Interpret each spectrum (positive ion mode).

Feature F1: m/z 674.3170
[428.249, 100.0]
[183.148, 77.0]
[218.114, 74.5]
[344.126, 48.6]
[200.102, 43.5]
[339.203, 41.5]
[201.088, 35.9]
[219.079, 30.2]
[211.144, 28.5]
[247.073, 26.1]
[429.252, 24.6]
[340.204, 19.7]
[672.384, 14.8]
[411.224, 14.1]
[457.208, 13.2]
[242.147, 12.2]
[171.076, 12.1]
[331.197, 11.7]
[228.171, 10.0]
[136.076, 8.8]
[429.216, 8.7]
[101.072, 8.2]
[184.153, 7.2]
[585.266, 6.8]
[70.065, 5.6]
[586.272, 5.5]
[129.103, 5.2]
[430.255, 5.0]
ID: By mass alone: 171.076 C7H11N2O3+, 136.076 C8H10NO+, 129.103 C6H13N2O+, 101.072 C4H9N2O+, 70.065 C4H8N+. tR 3.0 min.

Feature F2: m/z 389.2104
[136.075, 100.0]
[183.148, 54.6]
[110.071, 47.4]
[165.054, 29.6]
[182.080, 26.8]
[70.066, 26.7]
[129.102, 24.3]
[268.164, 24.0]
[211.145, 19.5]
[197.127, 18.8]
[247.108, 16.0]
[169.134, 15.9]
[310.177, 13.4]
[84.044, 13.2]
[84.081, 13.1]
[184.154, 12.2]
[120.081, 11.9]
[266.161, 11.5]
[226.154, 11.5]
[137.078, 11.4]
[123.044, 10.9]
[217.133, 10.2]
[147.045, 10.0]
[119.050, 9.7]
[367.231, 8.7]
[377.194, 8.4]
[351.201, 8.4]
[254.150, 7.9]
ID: By mass alone: 169.134 C9H17N2O+, 120.081 C8H10N+, 84.081 C5H10N+, 84.044 C4H6NO+, 70.066 C4H8N+. tR 3.1 min.

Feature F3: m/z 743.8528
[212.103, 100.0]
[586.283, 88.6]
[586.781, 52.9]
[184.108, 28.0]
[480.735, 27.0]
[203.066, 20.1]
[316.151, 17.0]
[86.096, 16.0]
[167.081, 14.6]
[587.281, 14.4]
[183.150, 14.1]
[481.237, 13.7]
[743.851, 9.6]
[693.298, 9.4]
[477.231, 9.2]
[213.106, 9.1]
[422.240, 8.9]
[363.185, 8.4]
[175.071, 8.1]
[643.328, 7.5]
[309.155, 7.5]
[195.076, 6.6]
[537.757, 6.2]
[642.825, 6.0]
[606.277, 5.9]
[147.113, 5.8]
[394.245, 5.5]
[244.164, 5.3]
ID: By mass alone: 86.096 C5H12N+. tR 3.0 min.

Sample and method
Species: Mus musculus
Acquired on: impact
Method: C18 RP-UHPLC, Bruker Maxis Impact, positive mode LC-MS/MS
Keywords: GNPS, Metabolomics, mus musculus
